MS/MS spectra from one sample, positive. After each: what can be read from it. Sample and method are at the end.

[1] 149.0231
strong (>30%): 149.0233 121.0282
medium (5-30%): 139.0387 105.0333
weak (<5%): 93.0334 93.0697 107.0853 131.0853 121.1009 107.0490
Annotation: The ion is C8H5O3+. A better scan would help confirm this. Eluted at 3.7 min.
Annotated peaks: 149.0233: C8H5O3+ precursor | 121.0282: C7H5O2+ loss of CO | 105.0333: C7H5O+ loss of CO2 | 93.0334: C6H5O+ loss of C2O2

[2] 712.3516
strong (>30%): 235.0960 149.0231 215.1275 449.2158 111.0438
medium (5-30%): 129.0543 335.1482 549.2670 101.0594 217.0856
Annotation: Small ions: 129.0543 C6H9O3+, 111.0438 C6H7O2+, 101.0594 C5H9O2+. Tentative formulas, best first: C35H54NO14+, score 0.21. Eluted at 5.9 min.

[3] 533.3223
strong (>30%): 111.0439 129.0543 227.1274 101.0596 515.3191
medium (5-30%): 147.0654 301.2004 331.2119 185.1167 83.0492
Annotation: Small ions: 147.0654 C6H11O4+, 129.0543 C6H9O3+, 111.0439 C6H7O2+, 101.0596 C5H9O2+, 83.0492 C5H7O+. Tentative formulas, best first: C29H45N2O7+, score 0.18. Eluted at 5.6 min.

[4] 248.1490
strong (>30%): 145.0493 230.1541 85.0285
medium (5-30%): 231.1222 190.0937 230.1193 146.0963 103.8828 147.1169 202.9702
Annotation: Best ion formula, uncertain: C11H22NO5+. Eluted at 2.8 min.
Annotated peaks: 231.1222: C11H19O5+ loss of NH3 | 146.0963: C10H12N+ | 145.0493: C6H9O4+ | 85.0285: C4H5O2+

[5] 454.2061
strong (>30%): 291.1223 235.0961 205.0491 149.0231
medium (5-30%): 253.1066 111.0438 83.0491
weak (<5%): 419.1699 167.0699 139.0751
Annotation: Best ion formula, uncertain: C22H32NO9+. Eluted at 4.9 min.
Annotated peaks: 419.1699: C22H27O8+ loss of H2O + NH3 | 291.1223: C16H19O5+ | 253.1066: C13H17O5+ | 235.0961: C13H15O4+ | 205.0491: C11H9O4+ | 167.0699: C9H11O3+ | 149.0231: C8H5O3+ | 139.0751: C8H11O2+ | 111.0438: C6H7O2+ | 83.0491: C5H7O+

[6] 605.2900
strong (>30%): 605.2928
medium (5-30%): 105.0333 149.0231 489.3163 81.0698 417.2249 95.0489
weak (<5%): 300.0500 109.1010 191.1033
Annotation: Best ion formula, uncertain: C30H46NaO11+. Another ion of the same compound would help confirm this. Eluted at 5.2 min.
Annotated peaks: 605.2928: C30H46NaO11+ precursor | 489.3163: C27H46NaO6+ | 417.2249: C22H34NaO6+ | 191.1033: C10H16NaO2+ | 149.0231: C8H5O3+ | 109.1010: C8H13+ | 105.0333: C7H5O+ | 95.0489: C6H7O+ | 81.0698: C6H9+

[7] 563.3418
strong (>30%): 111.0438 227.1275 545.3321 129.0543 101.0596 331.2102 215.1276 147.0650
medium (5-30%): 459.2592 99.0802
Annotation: Ion C28H51O11+, likely [M+H]+ of C28H50O11; structure open. Eluted at 4.9 min.
Annotated peaks: 545.3321: C28H49O10+ loss of H2O | 459.2592: C23H39O9+ | 331.2102: C17H31O6+ | 227.1275: C12H19O4+ | 215.1276: C11H19O4+ | 147.0650: C6H11O4+ | 129.0543: C6H9O3+ | 111.0438: C6H7O2+ | 101.0596: C5H9O2+ | 99.0802: C6H11O+

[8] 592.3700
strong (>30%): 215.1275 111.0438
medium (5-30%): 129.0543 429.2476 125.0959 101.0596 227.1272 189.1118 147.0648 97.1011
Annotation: Ion C29H54NO11+, likely [M+NH4]+ of C29H50O11; structure open. A better scan would help confirm this. Eluted at 5.1 min.
Annotated peaks: 429.2476: C22H37O8+ | 227.1272: C12H19O4+ | 215.1275: C11H19O4+ | 189.1118: C9H17O4+ | 147.0648: C6H11O4+ | 129.0543: C6H9O3+ | 125.0959: C8H13O+ | 111.0438: C6H7O2+ | 101.0596: C5H9O2+ | 97.1011: C7H13+

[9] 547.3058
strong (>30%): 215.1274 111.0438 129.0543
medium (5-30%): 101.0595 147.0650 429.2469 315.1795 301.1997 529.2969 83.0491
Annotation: Small ions: 147.0650 C6H11O4+, 129.0543 C6H9O3+, 111.0438 C6H7O2+, 101.0595 C5H9O2+, 83.0491 C5H7O+. Eluted at 5.3 min.

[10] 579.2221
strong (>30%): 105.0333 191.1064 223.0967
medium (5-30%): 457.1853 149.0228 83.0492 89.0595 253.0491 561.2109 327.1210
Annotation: Small ions: 89.0595 C4H9O2+, 83.0492 C5H7O+. Tentative formulas, best first: C33H31N4O6+, score 0.10. Eluted at 6.0 min.

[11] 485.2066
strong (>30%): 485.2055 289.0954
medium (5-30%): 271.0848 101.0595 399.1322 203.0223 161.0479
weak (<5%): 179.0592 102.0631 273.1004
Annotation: Small ions: 101.0595 C5H9O2+. Eluted at 4.8 min.

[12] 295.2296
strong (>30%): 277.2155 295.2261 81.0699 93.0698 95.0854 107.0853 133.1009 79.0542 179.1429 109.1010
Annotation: Small ions: 95.0854 C7H11+, 93.0698 C7H9+, 81.0699 C6H9+, 79.0542 C6H7+. Eluted at 5.3 min.

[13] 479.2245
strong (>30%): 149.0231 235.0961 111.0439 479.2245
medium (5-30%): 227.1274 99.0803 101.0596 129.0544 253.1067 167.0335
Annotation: Tentative formulas, best first: C23H36NaO9+, score 0.61. If right, neutral C23H36O9, [M+Na]+. Assuming C23H36NaO9+: fragment formulas: 253.1067 C13H17O5+, 235.0961 C13H15O4+, 227.1274 C12H19O4+, 167.0335 C8H7O4+, 149.0231 C8H5O3+, 129.0544 C6H9O3+, 111.0439 C6H7O2+, 101.0596 C5H9O2+, 99.0803 C6H11O+. Eluted at 4.6 min.

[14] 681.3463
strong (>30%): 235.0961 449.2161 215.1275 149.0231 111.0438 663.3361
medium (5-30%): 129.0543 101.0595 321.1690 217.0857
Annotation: Mass differences fit H2O to 663.3361. Tentative formulas, best first: C35H53O13+, score 0.88. If right, neutral C35H52O13, [M+H]+. Assuming C35H53O13+: fragment formulas: 663.3361 C35H51O12+, 449.2161 C24H33O8+, 321.1690 C18H25O5+, 235.0961 C13H15O4+, 217.0857 C13H13O3+, 215.1275 C11H19O4+, 149.0231 C8H5O3+, 129.0543 C6H9O3+, 111.0438 C6H7O2+, 101.0595 C5H9O2+. Eluted at 6.0 min.

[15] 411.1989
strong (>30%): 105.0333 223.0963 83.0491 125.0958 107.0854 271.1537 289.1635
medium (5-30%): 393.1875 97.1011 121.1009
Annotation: Mass differences fit H2O to 393.1875. Small ions: 125.0958 C8H13O+, 121.1009 C9H13+, 107.0854 C8H11+, 97.1011 C7H13+, 83.0491 C5H7O+. Tentative formulas, best first: C19H32NaO8+, score 0.45. Eluted at 4.3 min.

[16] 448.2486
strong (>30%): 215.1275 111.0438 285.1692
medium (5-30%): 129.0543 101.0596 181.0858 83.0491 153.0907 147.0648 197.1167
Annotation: Small ions: 147.0648 C6H11O4+, 129.0543 C6H9O3+, 111.0438 C6H7O2+, 101.0596 C5H9O2+, 83.0491 C5H7O+. Eluted at 4.8 min.

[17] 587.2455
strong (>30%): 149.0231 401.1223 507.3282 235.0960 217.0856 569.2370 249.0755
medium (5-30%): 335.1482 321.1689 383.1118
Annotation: Best ion formula, uncertain: C31H39O11+. Eluted at 5.9 min.
Annotated peaks: 569.2370: C31H37O10+ loss of H2O | 401.1223: C21H21O8+ | 383.1118: C21H19O7+ | 335.1482: C18H23O6+ | 321.1689: C18H25O5+ | 249.0755: C13H13O5+ | 235.0960: C13H15O4+ | 217.0856: C13H13O3+ | 149.0231: C8H5O3+

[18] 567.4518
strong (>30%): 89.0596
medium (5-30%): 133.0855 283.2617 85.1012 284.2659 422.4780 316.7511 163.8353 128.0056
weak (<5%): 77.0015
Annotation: Small ions: 133.0855 C6H13O3+, 89.0596 C4H9O2+, 85.1012 C6H13+. Possible markers: 133.0855 (polyethylene glycol unit), 89.0596 (polyethylene glycol unit). Eluted at 7.3 min.

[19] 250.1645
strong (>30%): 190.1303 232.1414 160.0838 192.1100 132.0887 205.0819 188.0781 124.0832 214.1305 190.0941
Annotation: Not annotated. Eluted at 3.2 min.

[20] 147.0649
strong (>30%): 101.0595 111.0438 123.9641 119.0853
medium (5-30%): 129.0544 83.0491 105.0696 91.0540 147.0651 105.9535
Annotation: Tentatively adipic acid, O=C(O)CCCCC(=O)O or a related isomer (C6H10O4, [M+H]+). Eluted at 3.2 min.
Annotated peaks: 147.0651: C6H11O4+ precursor | 129.0544: C6H9O3+ loss of H2O | 111.0438: C6H7O2+ loss of 2 H2O | 101.0595: C5H9O2+ loss of CH2O2 | 83.0491: C5H7O+ loss of CH2O2 + H2O
Possible structures for C6H10O4 [M+H]+ (probability): adipic acid, O=C(O)CCCCC(=O)O: 24% | not listed: 76%

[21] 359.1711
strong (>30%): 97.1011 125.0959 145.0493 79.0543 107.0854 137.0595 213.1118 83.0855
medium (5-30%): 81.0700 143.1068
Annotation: Small ions: 145.0493 C6H9O4+, 143.1068 C8H15O2+, 137.0595 C8H9O2+, 125.0959 C8H13O+, 107.0854 C8H11+, 97.1011 C7H13+, 83.0855 C6H11+, 81.0700 C6H9+, 79.0543 C6H7+. Eluted at 3.9 min.

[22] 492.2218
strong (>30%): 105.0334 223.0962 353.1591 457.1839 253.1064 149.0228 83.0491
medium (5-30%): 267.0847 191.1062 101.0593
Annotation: Best ion formula, uncertain: C25H34NO9+. Eluted at 4.6 min.
Annotated peaks: 457.1839: C25H29O8+ loss of H2O + NH3 | 353.1591: C18H25O7+ | 253.1064: C13H17O5+ | 223.0962: C12H15O4+ | 191.1062: C12H15O2+ | 149.0228: C8H5O3+ | 105.0334: C7H5O+ | 101.0593: C5H9O2+ | 83.0491: C5H7O+

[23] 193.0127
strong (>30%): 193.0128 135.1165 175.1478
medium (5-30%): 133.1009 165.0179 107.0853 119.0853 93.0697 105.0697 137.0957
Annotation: Best ion formula, uncertain: C9H5O5+. Eluted at 3.9 min.

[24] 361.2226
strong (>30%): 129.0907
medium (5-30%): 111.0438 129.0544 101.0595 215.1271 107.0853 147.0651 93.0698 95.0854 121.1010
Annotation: Tentative formulas, best first: C18H33O7+, score 0.70; C19H29N4O3+, score 0.23. If right, neutral C18H32O7, [M+H]+. Assuming C18H33O7+: assigned ions: 215.1271 C11H19O4+, 147.0651 C6H11O4+, 129.0907 C7H13O2+, 129.0544 C6H9O3+, 121.1010 C9H13+, 111.0438 C6H7O2+, 107.0853 C8H11+, 101.0595 C5H9O2+, 95.0854 C7H11+, 93.0698 C7H9+. Eluted at 4.9 min.

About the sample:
Species named by the depositors: Homo sapiens
MS platform: Q Exactive
Study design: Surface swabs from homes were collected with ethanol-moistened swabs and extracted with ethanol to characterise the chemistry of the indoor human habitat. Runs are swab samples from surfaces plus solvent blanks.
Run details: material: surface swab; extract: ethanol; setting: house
Project: Homechem LCMS data
Repository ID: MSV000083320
